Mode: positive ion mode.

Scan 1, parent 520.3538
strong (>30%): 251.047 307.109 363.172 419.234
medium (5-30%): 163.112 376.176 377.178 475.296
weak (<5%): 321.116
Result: [M+NH4]+ of C30H47O4P, probably bis(2,4-ditert-butylphenyl) ethyl phosphate, CCOP(=O)(Oc1ccc(C(C)(C)C)cc1C(C)(C)C)Oc1ccc(C(C)(C)C)cc1C(C)(C)C. Estimated probability 0.75. It comes off at 6.3 min.
Peak assignments: 163.112 C11H15O+ | 251.047 C12H12O4P+ | 307.109 C16H20O4P+ | 363.172 C20H28O4P+ | 419.234 C24H36O4P+ | 475.296 C28H44O4P+ (C2H7N lost)
Ranked candidates for C30H47O4P [M+NH4]+: bis(2,4-ditert-butylphenyl) ethyl phosphate, CCOP(=O)(Oc1ccc(C(C)(C)C)cc1C(C)(C)C)Oc1ccc(C(C)(C)C)cc1C(C)(C)C (0.75) | not listed (0.25)

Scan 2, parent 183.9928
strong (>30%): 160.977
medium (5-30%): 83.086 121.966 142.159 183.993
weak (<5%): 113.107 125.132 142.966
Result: Likely inorganic or metal-containing ion. Estimated probability 0.80. It comes off at 9.7 min.

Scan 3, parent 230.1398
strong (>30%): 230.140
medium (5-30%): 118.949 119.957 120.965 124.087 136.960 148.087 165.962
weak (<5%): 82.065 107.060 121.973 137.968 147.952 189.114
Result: Tentative composition C12H16N5+. This spectrum alone may not be enough to confirm it. It comes off at 9.8 min.

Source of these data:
Organism: Homo sapiens
Mass spectrometer: Q Exactive
Material: tooth powder
Clinical group: no disease reported
Extract: methanol-water (1:1)
Method: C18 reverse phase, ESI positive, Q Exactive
Title: phase2 1000 teeth
MassIVE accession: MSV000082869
